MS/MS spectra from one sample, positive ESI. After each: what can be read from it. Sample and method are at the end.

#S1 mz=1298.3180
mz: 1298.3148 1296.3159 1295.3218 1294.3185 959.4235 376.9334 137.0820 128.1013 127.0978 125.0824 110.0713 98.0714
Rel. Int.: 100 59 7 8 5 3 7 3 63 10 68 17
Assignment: Low-mass fragments fit 137.0820 C6H9N4+, 127.0978 C5H11N4+, 110.0713 C5H8N3+. No formula scored well. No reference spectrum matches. Retention time: 17.5 min.

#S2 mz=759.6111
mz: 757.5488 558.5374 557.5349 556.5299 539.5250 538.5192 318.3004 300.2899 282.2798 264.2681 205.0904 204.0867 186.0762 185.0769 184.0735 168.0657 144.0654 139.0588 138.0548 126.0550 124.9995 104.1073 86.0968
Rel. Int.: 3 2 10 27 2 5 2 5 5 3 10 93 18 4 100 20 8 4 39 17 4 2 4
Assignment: Mass differences fit C8H13NO5 to 556.5299. Low-mass fragments fit 168.0657 C8H10NO3+, 144.0654 C6H10NO3+, 138.0548 C7H8NO2+, 126.0550 C6H8NO2+. No formula scored well. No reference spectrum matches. Retention time: 17.6 min.

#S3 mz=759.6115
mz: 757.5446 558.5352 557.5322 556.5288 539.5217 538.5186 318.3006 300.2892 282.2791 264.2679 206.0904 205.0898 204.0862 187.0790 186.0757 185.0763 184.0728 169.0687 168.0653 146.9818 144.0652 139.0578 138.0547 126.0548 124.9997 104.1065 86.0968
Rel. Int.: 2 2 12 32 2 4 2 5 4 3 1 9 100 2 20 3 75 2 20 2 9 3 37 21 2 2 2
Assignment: Mass differences fit C8H13NO5 to 556.5288. Low-mass fragments fit 168.0653 C8H10NO3+, 144.0652 C6H10NO3+, 138.0547 C7H8NO2+, 126.0548 C6H8NO2+. No formula scored well. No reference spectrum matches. Retention time: 17.6 min.

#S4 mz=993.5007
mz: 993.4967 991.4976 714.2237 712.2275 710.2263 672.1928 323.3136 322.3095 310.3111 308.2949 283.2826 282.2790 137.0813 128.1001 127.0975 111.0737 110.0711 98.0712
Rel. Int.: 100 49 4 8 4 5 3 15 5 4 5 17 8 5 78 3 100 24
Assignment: Low-mass fragments fit 127.0975 C5H11N4+, 110.0711 C5H8N3+, 98.0712 C4H8N3+. No formula scored well. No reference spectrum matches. Retention time: 17.6 min.

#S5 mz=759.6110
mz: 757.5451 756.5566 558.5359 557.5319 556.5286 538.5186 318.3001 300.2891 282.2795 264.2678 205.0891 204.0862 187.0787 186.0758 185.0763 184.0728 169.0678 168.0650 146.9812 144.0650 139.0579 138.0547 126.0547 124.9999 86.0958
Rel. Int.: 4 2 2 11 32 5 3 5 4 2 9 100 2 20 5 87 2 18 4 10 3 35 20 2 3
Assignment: Mass differences fit C8H13NO5 to 556.5286. Low-mass fragments fit 144.0650 C6H10NO3+, 138.0547 C7H8NO2+, 126.0547 C6H8NO2+. No formula scored well. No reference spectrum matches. Retention time: 17.6 min.

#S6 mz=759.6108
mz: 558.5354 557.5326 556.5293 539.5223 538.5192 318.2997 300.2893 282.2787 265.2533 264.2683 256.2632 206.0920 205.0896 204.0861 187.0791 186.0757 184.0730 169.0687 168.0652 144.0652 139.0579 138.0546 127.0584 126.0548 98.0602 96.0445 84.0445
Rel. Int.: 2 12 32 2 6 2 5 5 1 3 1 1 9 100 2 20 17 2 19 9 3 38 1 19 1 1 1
assignment: - - [C34H70NO4+] - [C34H68NO3+] - [C18H38NO2+] [C18H36NO+] - - - - - [C8H14NO5+] - [C8H12NO4+] [C9H12O4+•] - [C8H10NO3+] [C6H10NO3+] - [C7H8NO2+] - [C6H8NO2+] - - -
Assignment: Likely formula C42H82N2O9 ([M+H]+, ion C42H83N2O9+). Confidence 0.84. Retention time: 17.8 min.
Candidates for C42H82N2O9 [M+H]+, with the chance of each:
  CCCCCCCCCCCCCCCC(=O)NC(COC1OC(CO)C(O)C(O)C1NC(C)=O)C(O)C(O)CCCCCCCCCCCCCC, p=49%
  CCCCCCCCCCCCCCCC(=O)NC(COC1OC(CO)C(O)C(O)C1NC(C)=O)C(O)C(O)CCCCCCCCCCCC(C)C (in silico), p=6%
  none of these, p=45%

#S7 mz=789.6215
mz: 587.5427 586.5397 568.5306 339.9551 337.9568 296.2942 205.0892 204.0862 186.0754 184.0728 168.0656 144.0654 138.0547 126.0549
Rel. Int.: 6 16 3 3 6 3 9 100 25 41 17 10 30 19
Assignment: Mass differences fit C8H13NO5 to 586.5397. Low-mass fragments fit 168.0656 C8H10NO3+, 144.0654 C6H10NO3+, 138.0547 C7H8NO2+, 126.0549 C6H8NO2+. No formula scored well. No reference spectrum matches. Retention time: 17.9 min.

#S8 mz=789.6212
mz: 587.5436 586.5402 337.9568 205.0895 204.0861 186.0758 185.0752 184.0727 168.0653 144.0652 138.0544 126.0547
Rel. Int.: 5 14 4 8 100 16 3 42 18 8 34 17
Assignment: Mass differences fit C8H13NO5 to 586.5402. Low-mass fragments fit 168.0653 C8H10NO3+, 144.0652 C6H10NO3+, 126.0547 C6H8NO2+. No formula scored well. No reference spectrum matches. Retention time: 17.9 min.

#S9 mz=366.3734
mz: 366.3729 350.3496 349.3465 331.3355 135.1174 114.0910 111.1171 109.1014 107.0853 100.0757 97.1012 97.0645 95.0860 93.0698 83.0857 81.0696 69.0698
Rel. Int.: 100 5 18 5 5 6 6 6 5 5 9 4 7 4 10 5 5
assignment: [C24H48NO+ (precursor)] - [C24H45O+ (NH3 lost)] [C24H43+ (H2O + NH3 lost)] [C10H15+] [C6H12NO+] [C8H15+] [C8H13+] [C8H11+] [C5H10NO+] [C7H13+] [C6H9O+] [C7H11+] [C7H9+] [C6H11+] [C6H9+] [C5H9+]
Assignment: Tentatively the lipid FA 24:1 amide (C24H47NO, [M+H]+). Confidence 0.57. Retention time: 18.0 min.

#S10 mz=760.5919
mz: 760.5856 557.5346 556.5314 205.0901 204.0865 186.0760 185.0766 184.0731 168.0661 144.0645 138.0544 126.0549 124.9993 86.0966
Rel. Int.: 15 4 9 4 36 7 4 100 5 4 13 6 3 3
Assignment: Low-mass fragments fit 138.0544 C7H8NO2+, 126.0549 C6H8NO2+. No formula scored well. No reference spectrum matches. Retention time: 18.0 min.

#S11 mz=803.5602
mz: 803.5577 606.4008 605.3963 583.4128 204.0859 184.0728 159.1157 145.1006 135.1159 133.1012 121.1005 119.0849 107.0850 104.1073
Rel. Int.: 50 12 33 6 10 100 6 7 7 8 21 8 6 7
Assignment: Low-mass fragments fit 145.1006 C11H13+, 135.1159 C10H15+, 133.1012 C10H13+, 121.1005 C9H13+, 119.0849 C9H11+, 107.0850 C8H11+, 104.1073 C5H14NO+. No formula scored well. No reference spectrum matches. Retention time: 18.1 min.

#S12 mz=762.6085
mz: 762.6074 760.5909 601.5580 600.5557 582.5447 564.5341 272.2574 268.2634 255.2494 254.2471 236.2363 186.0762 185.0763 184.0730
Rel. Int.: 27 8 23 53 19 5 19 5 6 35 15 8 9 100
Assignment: Mass differences fit C6H10O5 to 600.5557, C6H12O6 to 582.5447. No formula scored well. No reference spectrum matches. Retention time: 18.4 min.

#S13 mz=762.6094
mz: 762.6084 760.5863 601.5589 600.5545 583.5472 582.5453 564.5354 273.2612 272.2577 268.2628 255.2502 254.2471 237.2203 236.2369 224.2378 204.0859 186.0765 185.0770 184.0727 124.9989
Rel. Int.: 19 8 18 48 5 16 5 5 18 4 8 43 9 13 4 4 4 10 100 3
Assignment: Mass differences fit C6H10O5 to 600.5545, C6H12O6 to 582.5453. No formula scored well. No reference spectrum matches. Retention time: 18.4 min.

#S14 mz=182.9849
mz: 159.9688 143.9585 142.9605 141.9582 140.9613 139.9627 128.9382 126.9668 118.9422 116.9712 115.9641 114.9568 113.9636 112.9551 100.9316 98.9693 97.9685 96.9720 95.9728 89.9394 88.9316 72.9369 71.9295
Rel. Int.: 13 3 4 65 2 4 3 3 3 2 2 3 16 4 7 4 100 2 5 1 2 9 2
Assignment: Reads as inorganic or metal-containing ion. Confidence 0.80. Retention time: 22.5 min.

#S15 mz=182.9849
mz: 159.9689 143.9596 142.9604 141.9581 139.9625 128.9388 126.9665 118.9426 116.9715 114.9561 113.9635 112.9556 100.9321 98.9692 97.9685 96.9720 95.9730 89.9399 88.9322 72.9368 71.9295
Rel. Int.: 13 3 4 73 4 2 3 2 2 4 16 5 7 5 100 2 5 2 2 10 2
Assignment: Reads as inorganic or metal-containing ion. Confidence 0.80. Retention time: 22.5 min.

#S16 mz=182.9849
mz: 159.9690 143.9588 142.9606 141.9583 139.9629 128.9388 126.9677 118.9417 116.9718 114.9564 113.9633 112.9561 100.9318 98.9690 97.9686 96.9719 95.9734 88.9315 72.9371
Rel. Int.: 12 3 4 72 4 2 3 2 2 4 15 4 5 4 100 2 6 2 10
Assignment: Reads as inorganic or metal-containing ion. Confidence 0.80. Retention time: 22.6 min.

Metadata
Species: Iotrochota (sponge)
Preparation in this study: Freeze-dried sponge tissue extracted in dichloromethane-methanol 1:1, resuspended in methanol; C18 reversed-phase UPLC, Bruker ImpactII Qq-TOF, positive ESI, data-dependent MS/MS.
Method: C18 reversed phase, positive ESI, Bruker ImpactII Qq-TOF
Setting: Solomon Islands
Material: frozen sponge tissue
Extract: dichloromethane-methanol (1:1)
Dataset: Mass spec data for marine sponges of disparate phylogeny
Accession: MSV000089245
